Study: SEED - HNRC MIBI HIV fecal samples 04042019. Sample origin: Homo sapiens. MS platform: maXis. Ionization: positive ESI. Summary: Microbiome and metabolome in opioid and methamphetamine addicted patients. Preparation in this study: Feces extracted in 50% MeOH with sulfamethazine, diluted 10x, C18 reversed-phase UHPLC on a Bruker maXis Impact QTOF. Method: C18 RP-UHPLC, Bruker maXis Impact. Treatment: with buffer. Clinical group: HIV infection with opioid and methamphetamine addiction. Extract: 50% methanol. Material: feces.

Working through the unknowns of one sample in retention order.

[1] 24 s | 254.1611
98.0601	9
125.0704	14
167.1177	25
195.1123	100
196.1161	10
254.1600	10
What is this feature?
[M+H]+ of C11H19N5O2; a weak lead is Verpacamide A, NC(N)=NCCCC1NC(=O)C2CCCN2C1=O or something close to it. Class: Carboxylic acids and derivatives.
Ranked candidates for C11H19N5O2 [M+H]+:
58% Verpacamide A, NC(N)=NCCCC1NC(=O)C2CCCN2C1=O
42% something else
Annotated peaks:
254.1600: C11H20N5O2+ precursor
195.1123: C10H15N2O2+
167.1177: C9H15N2O+
125.0704: C6H9N2O+
98.0601: C5H8NO+

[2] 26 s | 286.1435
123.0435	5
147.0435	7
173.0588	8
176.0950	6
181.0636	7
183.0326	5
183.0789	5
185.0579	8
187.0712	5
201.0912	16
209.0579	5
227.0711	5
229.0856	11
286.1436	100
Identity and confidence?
C17H20NO3+; most likely C17H19NO3 as [M+H]+. No structure assigned.
Ranked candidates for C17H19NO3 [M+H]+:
17% CN1CCC23c4c5ccc(O)c4CC1C2C=CC(O)C3O5
10% CN1CCC23c4c5ccc(O)c4OC2C=CC(O)C3C1C5
6% COc1ccc2c3c1OC1C(O)C=CC4C(C2)N(C)CC341
4% hydromorphone, CN1CCC23c4c5ccc(O)c4OC2C(=O)CCC3C1C5
63% something else
Annotated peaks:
286.1436: C17H20NO3+ precursor
229.0856: C14H13O3+
201.0912: C13H13O2+
183.0789: C13H11O+
181.0636: C13H9O+
173.0588: C11H9O2+
147.0435: C9H7O2+
123.0435: C7H7O2+

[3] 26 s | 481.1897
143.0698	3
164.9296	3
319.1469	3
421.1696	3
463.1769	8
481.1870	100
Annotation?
C18H34NaO13+; most likely C18H34O13 as [M+Na]+. No structure assigned. A better scan would help confirm this.
Annotated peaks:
481.1870: C18H34NaO13+ precursor
463.1769: C18H32NaO12+
421.1696: C18H29O11+
143.0698: C7H11O3+

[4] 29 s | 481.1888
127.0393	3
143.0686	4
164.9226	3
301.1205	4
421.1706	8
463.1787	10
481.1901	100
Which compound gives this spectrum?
Composition C18H34NaO13+; not identified further. A better scan would help confirm this.

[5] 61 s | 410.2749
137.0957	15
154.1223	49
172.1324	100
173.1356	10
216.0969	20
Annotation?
Candidate ion formulas, none certain: C19H40NO8+, score 0.66. Under C19H40NO8+: fragments: 172.1324 C9H18NO2+, 154.1223 C9H16NO+, 137.0957 C9H13O+.

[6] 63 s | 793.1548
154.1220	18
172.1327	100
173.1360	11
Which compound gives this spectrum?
Small ions: 172.1327 C9H18NO2+, 154.1220 C9H16NO+.

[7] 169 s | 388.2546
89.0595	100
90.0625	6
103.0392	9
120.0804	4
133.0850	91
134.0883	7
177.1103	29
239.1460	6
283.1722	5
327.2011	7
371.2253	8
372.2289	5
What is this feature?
Likely Octaethylene glycol, OCCOCCOCCOCCOCCOCCOCCOCCO (C16H34O9, [M+NH4]+). Class: Organooxygen compounds.
Ranked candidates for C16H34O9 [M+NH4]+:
88% Octaethylene glycol, OCCOCCOCCOCCOCCOCCOCCOCCO
12% something else
Annotated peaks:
371.2253: C16H35O9+
327.2011: C14H31O8+ (piece *OCCOCCOCCOCCOCCOCCOCCO)
133.0850: C6H13O3+ (piece *CCOCCOCCO)
103.0392: C4H7O3+
89.0595: C4H9O2+ (piece *CCOCCO)

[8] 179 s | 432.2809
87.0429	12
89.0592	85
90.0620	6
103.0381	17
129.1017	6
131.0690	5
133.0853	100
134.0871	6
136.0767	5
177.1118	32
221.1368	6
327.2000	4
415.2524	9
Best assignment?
Likely Nonaethylene glycol, OCCOCCOCCOCCOCCOCCOCCOCCOCCO (C18H38O10, [M+NH4]+).
Ranked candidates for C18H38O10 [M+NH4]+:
86% Nonaethylene glycol, OCCOCCOCCOCCOCCOCCOCCOCCOCCO
14% something else
Annotated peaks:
415.2524: C18H39O10+
327.2000: C14H31O8+ (piece *OCCOCCOCCOCCOCCOCCOCCO)
221.1368: C10H21O5+ (piece *CCOCCOCCOCCOCCO)
177.1118: C8H17O4+ (piece *CCOCCOCCOCCO)
133.0853: C6H13O3+ (piece *CCOCCOCCO)
131.0690: C6H11O3+
103.0381: C4H7O3+
89.0592: C4H9O2+ (piece *CCOCCO)
87.0429: C4H7O2+

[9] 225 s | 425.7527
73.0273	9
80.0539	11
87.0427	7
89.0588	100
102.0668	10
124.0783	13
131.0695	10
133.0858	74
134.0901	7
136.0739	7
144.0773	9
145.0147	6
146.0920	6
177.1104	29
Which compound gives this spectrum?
Small ions: 146.0920 C5H12N3O2+, 133.0858 C6H13O3+, 131.0695 C6H11O3+, 89.0588 C4H9O2+. Often a marker: 133.0858 (polyethylene glycol unit), 89.0588 (polyethylene glycol unit); isomers are possible.

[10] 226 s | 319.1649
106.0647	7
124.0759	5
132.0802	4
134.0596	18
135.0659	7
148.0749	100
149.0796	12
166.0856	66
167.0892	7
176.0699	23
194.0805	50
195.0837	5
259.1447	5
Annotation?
C17H23N2O4+; most likely C17H22N2O4 as [M+H]+. No structure assigned.
Annotated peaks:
194.0805: C10H12NO3+
176.0699: C10H10NO2+
166.0856: C9H12NO2+
148.0749: C9H10NO+
134.0596: C8H8NO+
132.0802: C9H10N+
124.0759: C7H10NO+
106.0647: C7H8N+

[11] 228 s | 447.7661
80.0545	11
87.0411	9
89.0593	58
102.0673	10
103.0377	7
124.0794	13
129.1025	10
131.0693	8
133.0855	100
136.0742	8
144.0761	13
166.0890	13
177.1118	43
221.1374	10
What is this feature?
Small ions: 144.0761 C5H10N3O2+, 133.0855 C6H13O3+, 89.0593 C4H9O2+. Often a marker: 133.0855 (polyethylene glycol unit), 89.0593 (polyethylene glycol unit); isomers are possible.

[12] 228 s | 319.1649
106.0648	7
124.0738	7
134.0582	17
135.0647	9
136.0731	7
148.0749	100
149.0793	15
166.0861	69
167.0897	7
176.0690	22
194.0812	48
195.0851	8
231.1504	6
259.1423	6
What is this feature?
C17H23N2O4+; most likely C17H22N2O4 as [M+H]+. No structure assigned.
Annotated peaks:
259.1423: C15H19N2O2+
194.0812: C10H12NO3+
176.0690: C10H10NO2+
166.0861: C9H12NO2+
148.0749: C9H10NO+
135.0647: C5H11O4+
106.0648: C7H8N+

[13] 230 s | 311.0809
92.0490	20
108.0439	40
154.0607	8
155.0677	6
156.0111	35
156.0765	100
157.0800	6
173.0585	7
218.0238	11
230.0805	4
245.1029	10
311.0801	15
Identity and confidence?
Likely Sulfadimethoxine, COc1cc(NS(=O)(=O)c2ccc(N)cc2)nc(OC)n1 (C12H14N4O4S, [M+H]+). Class: Benzene and substituted derivatives.
Ranked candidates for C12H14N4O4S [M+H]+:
79% Sulfadimethoxine, COc1cc(NS(=O)(=O)c2ccc(N)cc2)nc(OC)n1
9% sulphamoprine, COc1cc(OC)nc(NS(=O)(=O)c2ccc(N)cc2)n1
5% Sulfadoxine, COc1ncnc(NS(=O)(=O)c2ccc(N)cc2)c1OC
7% something else
Annotated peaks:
311.0801: C12H15N4O4S+ precursor
245.1029: C12H13N4O2+
156.0765: C6H10N3O2+ (piece *Nc1cc(OC)nc(OC)n1)
156.0111: C6H6NO2S+ (piece *S(=O)(=O)c1ccc(N)cc1)
154.0607: C6H8N3O2+ (piece *Nc1cc(OC)nc(OC)n1)
108.0439: C6H6NO+
92.0490: C6H6N+ (piece *c1ccc(N)cc1)

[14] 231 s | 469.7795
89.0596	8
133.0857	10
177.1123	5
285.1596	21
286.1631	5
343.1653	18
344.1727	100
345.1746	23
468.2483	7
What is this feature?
Small ions: 133.0857 C6H13O3+, 89.0596 C4H9O2+.

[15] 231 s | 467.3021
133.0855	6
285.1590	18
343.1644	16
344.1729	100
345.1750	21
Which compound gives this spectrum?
Tentative composition C27H39N4O3+. A better scan would help confirm this. Some main peaks are unassigned, so the spectrum may be mixed.
